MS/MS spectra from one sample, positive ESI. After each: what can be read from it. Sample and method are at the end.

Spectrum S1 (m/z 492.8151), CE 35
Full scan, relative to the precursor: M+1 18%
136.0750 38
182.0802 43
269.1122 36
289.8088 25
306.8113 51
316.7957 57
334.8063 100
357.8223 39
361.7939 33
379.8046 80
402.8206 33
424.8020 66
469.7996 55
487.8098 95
Likely inorganic or metal-containing ion. Confidence 0.80. Observed at 417 s.

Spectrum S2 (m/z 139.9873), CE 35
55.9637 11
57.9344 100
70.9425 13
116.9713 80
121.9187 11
Likely inorganic or metal-containing ion. Confidence 0.65. Observed at 417 s.

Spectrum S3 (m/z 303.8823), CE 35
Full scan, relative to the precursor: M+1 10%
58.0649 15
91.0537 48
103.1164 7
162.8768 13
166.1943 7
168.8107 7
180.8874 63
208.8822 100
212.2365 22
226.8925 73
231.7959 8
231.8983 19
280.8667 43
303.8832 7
Likely inorganic or metal-containing ion. Confidence 0.80. Observed at 420 s.

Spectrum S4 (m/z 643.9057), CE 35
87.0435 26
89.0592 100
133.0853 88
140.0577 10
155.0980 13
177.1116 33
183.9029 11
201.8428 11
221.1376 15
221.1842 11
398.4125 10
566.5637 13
No confident match or formula. The spectrum may be mixed. Observed at 416 s.

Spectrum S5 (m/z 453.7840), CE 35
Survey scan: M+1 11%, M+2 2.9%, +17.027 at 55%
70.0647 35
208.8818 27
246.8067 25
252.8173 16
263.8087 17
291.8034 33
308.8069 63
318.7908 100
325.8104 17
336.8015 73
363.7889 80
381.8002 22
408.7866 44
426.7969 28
Likely inorganic or metal-containing ion. Confidence 0.80. Observed at 417 s.

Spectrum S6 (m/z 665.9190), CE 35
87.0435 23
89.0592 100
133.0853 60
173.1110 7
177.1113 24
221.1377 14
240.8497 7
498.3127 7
No confident match or formula. The spectrum may be mixed. Observed at 416 s.

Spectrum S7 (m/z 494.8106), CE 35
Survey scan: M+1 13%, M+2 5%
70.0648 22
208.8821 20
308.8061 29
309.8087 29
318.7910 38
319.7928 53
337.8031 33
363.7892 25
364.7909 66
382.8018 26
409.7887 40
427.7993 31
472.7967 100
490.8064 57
Likely inorganic or metal-containing ion. Confidence 0.80. Observed at 419 s.

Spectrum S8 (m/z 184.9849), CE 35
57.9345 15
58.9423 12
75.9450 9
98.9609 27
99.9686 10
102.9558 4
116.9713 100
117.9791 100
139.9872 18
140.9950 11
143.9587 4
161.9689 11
Likely inorganic or metal-containing ion. Confidence 0.80. Observed at 418 s.

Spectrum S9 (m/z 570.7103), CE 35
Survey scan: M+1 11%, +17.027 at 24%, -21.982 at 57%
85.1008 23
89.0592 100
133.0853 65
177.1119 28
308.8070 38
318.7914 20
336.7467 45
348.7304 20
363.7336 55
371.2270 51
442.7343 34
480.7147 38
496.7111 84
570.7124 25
Likely inorganic or metal-containing ion. This scan alone may not settle the call. Confidence 0.78. Observed at 419 s.

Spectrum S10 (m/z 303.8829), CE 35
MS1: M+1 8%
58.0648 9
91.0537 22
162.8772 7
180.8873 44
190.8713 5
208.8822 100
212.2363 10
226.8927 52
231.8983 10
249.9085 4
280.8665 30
Likely inorganic or metal-containing ion. Confidence 0.80. Observed at 416 s.

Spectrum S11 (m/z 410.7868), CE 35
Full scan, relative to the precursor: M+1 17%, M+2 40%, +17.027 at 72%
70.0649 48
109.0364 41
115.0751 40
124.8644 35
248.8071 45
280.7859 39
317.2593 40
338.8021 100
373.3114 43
Likely inorganic or metal-containing ion. This scan alone may not settle the call. Confidence 0.78. Observed at 418 s.

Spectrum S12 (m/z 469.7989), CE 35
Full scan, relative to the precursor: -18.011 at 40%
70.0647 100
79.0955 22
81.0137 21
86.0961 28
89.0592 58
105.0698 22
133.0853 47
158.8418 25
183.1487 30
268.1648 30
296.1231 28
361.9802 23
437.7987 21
Likely inorganic or metal-containing ion. This scan alone may not settle the call. Confidence 0.78. Observed at 418 s.

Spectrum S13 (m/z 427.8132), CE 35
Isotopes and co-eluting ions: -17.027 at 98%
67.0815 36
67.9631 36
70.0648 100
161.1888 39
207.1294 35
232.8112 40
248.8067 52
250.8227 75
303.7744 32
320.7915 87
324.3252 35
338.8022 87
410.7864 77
Likely inorganic or metal-containing ion. Confidence 0.80. Observed at 417 s.

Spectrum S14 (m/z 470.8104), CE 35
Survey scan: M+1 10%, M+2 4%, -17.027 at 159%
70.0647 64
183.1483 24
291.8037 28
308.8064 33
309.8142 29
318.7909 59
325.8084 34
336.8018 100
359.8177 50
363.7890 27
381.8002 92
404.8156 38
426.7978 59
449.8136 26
Likely inorganic or metal-containing ion. Confidence 0.80. Observed at 418 s.

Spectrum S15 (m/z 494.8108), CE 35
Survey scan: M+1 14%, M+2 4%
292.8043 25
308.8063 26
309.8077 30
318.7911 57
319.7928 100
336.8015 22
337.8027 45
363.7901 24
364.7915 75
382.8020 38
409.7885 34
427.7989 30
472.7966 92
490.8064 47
Likely inorganic or metal-containing ion. Confidence 0.80. Observed at 416 s.

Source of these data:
Organism: Homo sapiens
Mass spectrometer: Obitrap ID-X Tribrid
Sample metadata: material: tibial bone; decomposition stage: Fresh; clinical group: deceased body donor; method: HILIC, positive ESI, metabolomics; time: 2-10 days (fresh, pre-placement)
Data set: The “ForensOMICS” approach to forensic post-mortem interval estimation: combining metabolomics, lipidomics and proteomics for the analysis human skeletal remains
